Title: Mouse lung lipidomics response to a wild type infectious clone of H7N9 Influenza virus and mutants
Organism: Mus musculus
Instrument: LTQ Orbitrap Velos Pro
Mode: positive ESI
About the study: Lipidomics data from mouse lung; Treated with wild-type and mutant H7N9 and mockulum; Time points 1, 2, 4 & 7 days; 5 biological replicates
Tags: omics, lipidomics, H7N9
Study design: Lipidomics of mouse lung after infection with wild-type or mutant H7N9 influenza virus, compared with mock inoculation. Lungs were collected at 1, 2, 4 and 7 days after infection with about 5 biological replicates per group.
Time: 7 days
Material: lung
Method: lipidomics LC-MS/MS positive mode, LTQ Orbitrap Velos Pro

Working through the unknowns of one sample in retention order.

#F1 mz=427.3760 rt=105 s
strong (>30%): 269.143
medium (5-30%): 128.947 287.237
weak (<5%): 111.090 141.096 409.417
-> The ion is C26H51O4+. This scan alone may not settle the call. Much of the strong signal is not assigned to this ion.

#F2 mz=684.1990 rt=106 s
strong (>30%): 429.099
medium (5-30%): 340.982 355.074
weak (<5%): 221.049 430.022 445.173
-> Reads as siloxane background ion. This scan alone may not settle the call.

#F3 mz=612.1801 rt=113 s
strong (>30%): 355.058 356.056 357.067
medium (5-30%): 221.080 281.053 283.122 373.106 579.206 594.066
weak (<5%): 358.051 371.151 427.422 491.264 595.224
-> Reads as siloxane background ion. This scan alone may not settle the call.

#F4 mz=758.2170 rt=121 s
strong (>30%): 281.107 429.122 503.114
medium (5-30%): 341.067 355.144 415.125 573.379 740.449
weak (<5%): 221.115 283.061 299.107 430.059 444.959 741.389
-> Reads as siloxane background ion. This scan alone may not settle the call.

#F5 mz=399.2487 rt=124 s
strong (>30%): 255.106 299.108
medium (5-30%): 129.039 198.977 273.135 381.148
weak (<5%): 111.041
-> The ion is C18H40O7P+. This scan alone may not settle the call. Much of the strong signal is not assigned to this ion.

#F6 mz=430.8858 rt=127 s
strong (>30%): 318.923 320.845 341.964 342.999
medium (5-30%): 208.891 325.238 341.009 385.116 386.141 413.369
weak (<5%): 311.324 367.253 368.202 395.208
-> Reads as inorganic or metal-containing ion. This scan alone may not settle the call.

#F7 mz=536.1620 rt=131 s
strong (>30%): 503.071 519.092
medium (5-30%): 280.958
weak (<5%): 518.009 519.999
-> Reads as siloxane background ion. This scan alone may not settle the call.

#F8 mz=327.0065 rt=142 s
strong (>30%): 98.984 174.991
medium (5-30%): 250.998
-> Ion formula probably C9H19Cl3O4P+.
Possible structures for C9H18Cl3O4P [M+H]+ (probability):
Tris(2-chloropropyl) phosphate, CC(Cl)COP(=O)(OCC(C)Cl)OCC(C)Cl: 0.22
Tris(1-chloro-2-propyl)phosphate, CC(CCl)OP(=O)(OC(C)CCl)OC(C)CCl: 0.17
bis(1-chloropropan-2-yl) 2-chloropropyl phosphate, CC(Cl)COP(=O)(OC(C)CCl)OC(C)CCl: 0.06
1-chloropropan-2-yl bis(2-chloropropyl) phosphate, CC(Cl)COP(=O)(OCC(C)Cl)OC(C)CCl: 0.04
Tris(3-chloropropyl) phosphate, O=P(OCCCCl)(OCCCCl)OCCCCl: 0.04
not listed: 0.47

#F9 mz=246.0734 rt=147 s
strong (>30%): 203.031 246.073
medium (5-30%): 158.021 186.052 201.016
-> Losses from the precursor: C2H7N to 201.016, C2H4O2 to 186.052.

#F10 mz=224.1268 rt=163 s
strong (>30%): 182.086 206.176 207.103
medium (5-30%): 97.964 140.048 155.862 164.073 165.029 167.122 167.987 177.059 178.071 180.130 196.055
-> Ion formula probably C12H18NO3+. Much of the strong signal is not assigned to this ion.

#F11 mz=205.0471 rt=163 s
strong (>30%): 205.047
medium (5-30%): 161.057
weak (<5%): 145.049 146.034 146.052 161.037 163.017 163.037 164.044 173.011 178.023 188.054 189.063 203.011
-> Losses from the precursor: C2H2O to 163.037, CO2 to 161.057.

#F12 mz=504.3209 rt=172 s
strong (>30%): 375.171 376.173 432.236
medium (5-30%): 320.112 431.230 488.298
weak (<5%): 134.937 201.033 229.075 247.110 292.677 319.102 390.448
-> Ion formula probably C29H47NO4P+. This ion alone may not settle the call. Much of the strong signal is not assigned to this ion.

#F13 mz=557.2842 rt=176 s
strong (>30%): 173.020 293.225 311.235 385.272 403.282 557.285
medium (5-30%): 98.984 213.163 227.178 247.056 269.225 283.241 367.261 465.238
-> Probably LPG 22:6, C28H45O9P, as [M+H]+.
Peaks:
98.984 H4O4P+
173.020 C3H10O6P+
213.163 C16H21+
227.178 C17H23+
247.056 C6H16O8P+
269.225 C20H29+
283.241 C21H31+
293.225 C22H29+
311.235 C22H31O+
367.261 C25H35O2+ (loss of C3H11O7P)
385.272 C25H37O3+ (loss of C3H9O6P)
403.282 C25H39O4+ (loss of C3H7O5P)
465.238 C25H38O6P+ (loss of C3H8O3)
557.285 C28H46O9P+ (precursor)

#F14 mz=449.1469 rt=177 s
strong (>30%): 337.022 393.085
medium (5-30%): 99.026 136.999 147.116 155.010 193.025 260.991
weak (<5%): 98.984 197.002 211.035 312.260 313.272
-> Ion formula probably C19H31O8P2+.
Peaks:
136.999 C3H6O4P+
147.116 C11H15+
155.010 C3H8O5P+
193.025 C6H10O5P+
260.991 C5H11O8P2+ (loss of C14H20)
337.022 C11H15O8P2+ (loss of C8H16)
393.085 C15H23O8P2+ (loss of C4H8)
Possible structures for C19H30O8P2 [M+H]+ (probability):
CC(C)(C)c1ccc(OP2(=O)OCC3(COP(=O)(O)OC3)CO2)c(C(C)(C)C)c1: 0.51
not listed: 0.49

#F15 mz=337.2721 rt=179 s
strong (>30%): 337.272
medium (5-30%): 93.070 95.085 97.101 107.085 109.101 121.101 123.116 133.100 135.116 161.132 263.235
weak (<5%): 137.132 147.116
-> Probably MG 18:2, C21H38O4, as [M+H-H2O]+.
Peaks:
93.070 C7H9+
95.085 C7H11+
97.101 C7H13+
107.085 C8H11+
109.101 C8H13+
121.101 C9H13+
123.116 C9H15+
133.100 C10H13+
135.116 C10H15+
137.132 C10H17+
147.116 C11H15+ (loss of C10H22O3)
161.132 C12H17+ (loss of C9H20O3)
263.235 C18H31O+ (loss of C3H6O2)
337.272 C21H37O3+ (precursor)
